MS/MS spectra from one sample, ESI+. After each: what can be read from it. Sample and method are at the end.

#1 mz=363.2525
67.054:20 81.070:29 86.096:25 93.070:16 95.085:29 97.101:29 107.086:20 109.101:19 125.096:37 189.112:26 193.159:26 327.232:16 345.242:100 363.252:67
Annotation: Losses from the precursor: H2O to 345.242, 2 H2O to 327.232. By mass alone: 125.096 C8H13O+, 109.101 C8H13+, 107.086 C8H11+, 97.101 C7H13+, 95.085 C7H11+, 93.070 C7H9+, 86.096 C5H12N+, 81.070 C6H9+, 67.054 C5H7+. Possible markers: 86.096 (leucine or isoleucine immonium). RT = 5.8 min

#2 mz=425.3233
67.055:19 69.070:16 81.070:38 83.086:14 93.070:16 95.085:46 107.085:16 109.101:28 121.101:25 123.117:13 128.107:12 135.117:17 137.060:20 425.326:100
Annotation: By mass alone: 128.107 C7H14NO+, 123.117 C9H15+, 109.101 C8H13+, 107.085 C8H11+, 95.085 C7H11+, 93.070 C7H9+, 83.086 C6H11+, 81.070 C6H9+, 69.070 C5H9+, 67.055 C5H7+. RT = 5.8 min

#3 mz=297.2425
55.055:22[C4H7+] 57.070:34[C4H9+] 67.055:41[C5H7+] 69.070:39[C5H9+] 81.070:74[C6H9+] 83.086:34[C6H11+] 93.070:22[C7H9+] 95.085:100[C7H11+] 97.101:29[C7H13+] 107.085:23[C8H11+] 109.101:49[C8H13+] 121.101:36 135.117:25 279.232:29[C18H31O2+]
Annotation: Tentatively the lipid FA 18:1;O2 (C18H34O4, [M+H-H2O]+). Estimated probability 0.54. RT = 5.8 min

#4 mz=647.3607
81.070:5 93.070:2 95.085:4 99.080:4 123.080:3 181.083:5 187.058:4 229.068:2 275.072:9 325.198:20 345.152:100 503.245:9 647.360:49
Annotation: By mass alone: 81.070 C6H9+. RT = 5.9 min

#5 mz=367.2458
67.055:24[C5H7+] 69.070:16[C5H9+] 81.070:42[C6H9+] 83.086:18[C6H11+] 93.070:12[C7H9+] 95.085:51[C7H11+] 97.101:14[C7H13+] 109.101:35[C8H13+] 121.101:18 123.117:14[C9H15+] 135.117:15 331.299:13 349.310:28 367.245:100[C19H36NaO5+ (precursor)]
Annotation: Tentative composition C19H36NaO5+. Estimated probability 0.54. RT = 5.9 min

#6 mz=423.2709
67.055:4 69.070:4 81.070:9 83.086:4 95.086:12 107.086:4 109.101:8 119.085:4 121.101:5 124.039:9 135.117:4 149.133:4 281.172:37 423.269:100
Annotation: By mass alone: 149.133 C11H17+, 124.039 C6H6NO2+, 119.085 C9H11+, 109.101 C8H13+, 107.086 C8H11+, 95.086 C7H11+, 83.086 C6H11+, 81.070 C6H9+, 69.070 C5H9+, 67.055 C5H7+. RT = 5.9 min

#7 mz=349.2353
67.055:52[C5H7+] 69.070:27[C5H9+] 81.070:84[C6H9+] 83.086:27[C6H11+] 93.070:21[C7H9+] 95.086:94[C7H11+] 97.101:20[C7H13+] 107.085:22[C8H11+] 109.101:55[C8H13+] 121.101:35 123.117:24[C9H15+] 135.117:24 331.300:21 349.235:100[C19H34NaO4+ (precursor)]
Annotation: C19H34NaO4+; most likely C19H34O4 as [M+Na]+. No structure assigned. Estimated probability 0.74. RT = 5.9 min

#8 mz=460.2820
67.055:21[C5H7+] 69.070:16[C5H9+] 72.081:18[C4H10N+] 81.070:40[C6H9+] 83.086:15[C6H11+] 95.085:34[C7H11+] 97.101:16[C7H13+] 107.085:18[C8H11+] 109.101:29[C8H13+] 120.081:96[C8H10N+] 121.101:18 135.117:17 155.010:15[C3H8O5P+] 180.102:100[C10H14NO2+]
Annotation: Tentatively the lipid LPE O-18:4 (C23H42NO6P, [M+H]+). A better scan would help confirm this. Estimated probability 0.66. RT = 5.9 min

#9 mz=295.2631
67.055:39[C5H7+] 69.070:84[C5H9+] 81.070:85[C6H9+] 83.086:83[C6H11+] 95.085:96[C7H11+] 97.101:80[C7H13+] 109.101:69[C8H13+] 121.101:43 133.101:41[C10H13+] 135.117:40 147.117:39[C11H15+] 149.132:43[C11H17+] 245.226:100[C18H29+] 263.237:75[C18H31O+]
Annotation: Tentatively the lipid FA 18:1;O methyl ester (C19H36O3, [M+H-H2O]+). Estimated probability 0.66. RT = 5.9 min

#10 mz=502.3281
67.055:7[C5H7+] 69.070:3 71.073:8 81.070:9[C6H9+] 86.096:100[C5H12N+] 95.085:9[C7H11+] 104.107:3 109.101:3 125.000:20[C2H6O4P+] 163.015:28[C5H8O4P+] 181.026:5[C5H10O5P+] 184.073:9[C5H15NO4P+] 443.255:11[C23H40O6P+] 502.329:72[C26H49NO6P+ (precursor)]
Annotation: C26H49NO6P+; most likely C26H48NO6P as [M+H]+. No structure assigned. Likely class: Glycerophospholipids. Estimated probability 0.73. RT = 6.0 min

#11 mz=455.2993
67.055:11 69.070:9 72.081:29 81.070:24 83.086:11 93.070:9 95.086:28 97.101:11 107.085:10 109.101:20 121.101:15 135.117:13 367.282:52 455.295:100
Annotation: By mass alone: 109.101 C8H13+, 107.085 C8H11+, 97.101 C7H13+, 95.086 C7H11+, 93.070 C7H9+, 83.086 C6H11+, 81.070 C6H9+, 72.081 C4H10N+, 69.070 C5H9+, 67.055 C5H7+. RT = 6.0 min

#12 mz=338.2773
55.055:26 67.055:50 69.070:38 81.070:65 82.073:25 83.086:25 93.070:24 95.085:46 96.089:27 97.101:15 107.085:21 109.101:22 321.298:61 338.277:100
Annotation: Tentatively the lipid MG 18:2 (C21H38O4, [M+H-H2O]+). What was isolated is the M+1 isotope of that ion. Estimated probability 0.65. RT = 6.0 min

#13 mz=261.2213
81.070:24[C6H9+] 93.070:19[C7H9+] 95.085:21[C7H11+] 107.085:21[C8H11+] 121.101:32 135.117:30 145.101:14[C11H13+] 147.117:17[C11H15+] 149.132:18[C11H17+] 161.132:16[C12H17+] 163.148:13[C12H19+] 173.132:14[C13H17+] 243.211:62[C18H27+] 261.221:100[C18H29O+ (precursor)]
Annotation: Tentatively the lipid FA 18:3 (C18H30O2, [M+H-H2O]+). Estimated probability 0.54. RT = 6.0 min

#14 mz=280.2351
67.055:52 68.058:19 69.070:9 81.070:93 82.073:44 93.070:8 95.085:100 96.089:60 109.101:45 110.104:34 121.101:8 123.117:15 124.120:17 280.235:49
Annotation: The ion is C18H31O2+. What was isolated is the M+1 isotope of that ion. Estimated probability 0.98. RT = 6.0 min

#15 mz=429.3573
55.055:38[C4H7+] 67.055:30[C5H7+] 69.070:66[C5H9+] 81.070:90[C6H9+] 83.086:69[C6H11+] 95.086:100[C7H11+] 97.101:66[C7H13+] 99.080:40[C6H11O+] 109.101:37[C8H13+] 111.117:27[C8H15+] 123.080:45[C8H11O+] 141.091:39[C8H13O2+] 393.336:50[C25H45O3+] 411.347:37[C25H47O4+]
Annotation: Tentatively the lipid MG 22:1;O (C25H48O5, [M+H]+). Estimated probability 0.59. RT = 6.1 min

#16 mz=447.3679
55.055:16[C4H7+] 67.055:17[C5H7+] 69.070:56[C5H9+] 81.070:42[C6H9+] 83.086:43[C6H11+] 93.070:17[C7H9+] 95.086:36[C7H11+] 97.101:40[C7H13+] 109.101:30[C8H13+] 111.117:22[C8H15+] 121.101:26 123.117:17[C9H15+] 393.337:100[C25H45O3+] 411.347:56[C25H47O4+]
Annotation: Tentatively the lipid MG 22:0;O2 (C25H50O6, [M+H]+). Estimated probability 0.60. RT = 6.1 min

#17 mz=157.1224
55.055:48[C4H7+] 67.055:11[C5H7+] 69.070:100[C5H9+] 79.054:11[C6H7+] 81.070:44[C6H9+] 83.049:11[C5H7O+] 83.086:10[C6H11+] 93.070:34[C7H9+] 95.086:29[C7H11+] 97.065:21[C6H9O+] 97.101:55[C7H13+] 111.117:14[C8H15+] 121.101:40 139.112:44[C9H15O+]
Annotation: [M+H]+ of C9H16O2; a weak lead is Delta-nonalactone, CCCCC1CCCC(=O)O1 or something close to it. Likely class: Lactones. Estimated probability 0.50. RT = 6.1 min.
Candidates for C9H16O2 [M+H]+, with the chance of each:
- Delta-nonalactone, CCCCC1CCCC(=O)O1 14%
- -Nonanolactone, CCCCCC1CCC(=O)O1 14%
- 3-Methyl-4-octanolide, CCCCC1OC(=O)CC1C 5%
- 4-Hydroxynonenal, CCCCCC(O)C=CC=O 3%
- not listed 64%

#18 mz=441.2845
81.070:59[C6H9+] 93.070:16[C7H9+] 95.086:74[C7H11+] 99.080:36[C6H11O+] 107.086:17[C8H11+] 109.101:25[C8H13+] 121.101:22 123.080:45[C8H11O+] 135.117:17 141.091:33[C8H13O2+] 146.060:18 159.091:38 188.070:100 205.097:30
Annotation: Tentative composition C24H41O7+. Estimated probability 0.86. RT = 6.2 min

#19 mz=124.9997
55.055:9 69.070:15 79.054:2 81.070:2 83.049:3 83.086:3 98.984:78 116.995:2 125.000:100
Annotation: Likely inorganic or metal-containing ion. Estimated probability 0.80. RT = 6.2 min

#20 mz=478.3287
57.070:8[C4H9+] 71.073:8 71.086:7[C5H11+] 81.070:5[C6H9+] 85.101:4[C6H13+] 86.097:95[C5H12N+] 95.086:7[C7H11+] 125.000:21[C2H6O4P+] 163.015:31[C5H8O4P+] 181.026:4[C5H10O5P+] 184.073:9[C5H15NO4P+] 337.273:7[C21H37O3+] 419.256:17[C21H40O6P+] 478.329:100[C24H49NO6P+ (precursor)]
Annotation: Likely the lipid LPC 16:0 (C24H50NO7P, [M+H-H2O]+). Estimated probability 0.82. RT = 6.2 min

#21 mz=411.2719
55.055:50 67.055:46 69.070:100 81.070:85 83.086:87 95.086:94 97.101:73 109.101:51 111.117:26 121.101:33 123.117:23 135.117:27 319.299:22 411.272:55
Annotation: Formula candidates: C27H39OS+ (score 0.17, explains 96%). By mass alone: 123.117 C9H15+, 111.117 C8H15+, 109.101 C8H13+, 97.101 C7H13+, 95.086 C7H11+, 83.086 C6H11+, 81.070 C6H9+, 69.070 C5H9+, 67.055 C5H7+, 55.055 C4H7+. RT = 6.2 min

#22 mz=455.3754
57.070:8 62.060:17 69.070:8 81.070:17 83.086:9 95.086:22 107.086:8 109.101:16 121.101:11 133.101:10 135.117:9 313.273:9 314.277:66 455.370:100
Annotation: By mass alone: 133.101 C10H13+, 109.101 C8H13+, 107.086 C8H11+, 95.086 C7H11+, 83.086 C6H11+, 81.070 C6H9+, 69.070 C5H9+, 62.060 C2H8NO+, 57.070 C4H9+. RT = 6.2 min

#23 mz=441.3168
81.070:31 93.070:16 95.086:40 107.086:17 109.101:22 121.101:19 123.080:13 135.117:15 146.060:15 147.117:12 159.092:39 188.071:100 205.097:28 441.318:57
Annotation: By mass alone: 159.092 C10H11N2+, 147.117 C11H15+, 123.080 C8H11O+, 109.101 C8H13+, 107.086 C8H11+, 95.086 C7H11+, 93.070 C7H9+, 81.070 C6H9+. Possible markers: 159.092 (tryptophan immonium). RT = 6.2 min

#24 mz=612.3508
57.070:5[C4H9+] 67.055:5[C5H7+] 69.070:11[C5H9+] 81.070:9[C6H9+] 83.086:10[C6H11+] 95.086:11[C7H11+] 97.101:7[C7H13+] 109.101:6[C8H13+] 121.101:7 122.060:8[C7H8NO+] 135.117:7 158.081:7[C7H12NO3+] 220.037:23[C7H11NO5P+] 339.289:100[C21H39O3+]
Annotation: Tentative composition C28H55NO11P+. Estimated probability 0.59. RT = 6.2 min

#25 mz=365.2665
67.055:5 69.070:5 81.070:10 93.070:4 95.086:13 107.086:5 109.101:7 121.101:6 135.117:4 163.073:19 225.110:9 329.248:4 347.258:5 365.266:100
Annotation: By mass alone: 109.101 C8H13+, 107.086 C8H11+, 95.086 C7H11+, 93.070 C7H9+, 81.070 C6H9+, 69.070 C5H9+, 67.055 C5H7+. RT = 6.2 min

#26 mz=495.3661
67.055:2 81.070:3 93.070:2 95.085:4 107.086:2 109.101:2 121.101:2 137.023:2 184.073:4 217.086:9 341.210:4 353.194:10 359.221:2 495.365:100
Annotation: By mass alone: 109.101 C8H13+, 107.086 C8H11+, 95.085 C7H11+, 93.070 C7H9+, 81.070 C6H9+, 67.055 C5H7+. RT = 6.2 min

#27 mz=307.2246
67.055:13[C5H7+] 69.070:8[C5H9+] 81.070:27[C6H9+] 83.086:8[C6H11+] 93.070:8[C7H9+] 95.086:29[C7H11+] 107.085:8[C8H11+] 109.065:8[C7H9O+] 109.101:17[C8H13+] 121.101:12 123.117:7[C9H15+] 135.117:9 289.253:7 307.224:100[C17H32NaO3+ (precursor)]
Annotation: Tentative composition C17H32NaO3+. Estimated probability 0.55. RT = 6.2 min

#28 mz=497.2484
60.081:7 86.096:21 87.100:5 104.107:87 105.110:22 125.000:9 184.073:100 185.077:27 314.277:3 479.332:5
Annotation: Formula candidates: C24H37N2O9+ (score 0.11, explains 70%). By mass alone: 104.107 C5H14NO+, 86.096 C5H12N+, 60.081 C3H10N+. Possible markers: 104.107 (choline). RT = 6.3 min

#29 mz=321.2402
67.055:11[C5H7+] 69.070:5[C5H9+] 81.070:23[C6H9+] 83.086:5[C6H11+] 93.070:4[C7H9+] 95.086:27[C7H11+] 97.101:4[C7H13+] 107.085:5[C8H11+] 109.101:17[C8H13+] 121.101:7 123.117:7[C9H15+] 135.117:6 303.269:4 321.241:100[C18H34NaO3+ (precursor)]
Annotation: C18H34NaO3+; most likely C18H34O3 as [M+Na]+. No structure assigned. Likely class: Fatty Acyls. This ion alone may not settle the call. Estimated probability 0.77. RT = 6.3 min

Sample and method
Source given for the study: environmental samples
MS platform: Q Exactive
This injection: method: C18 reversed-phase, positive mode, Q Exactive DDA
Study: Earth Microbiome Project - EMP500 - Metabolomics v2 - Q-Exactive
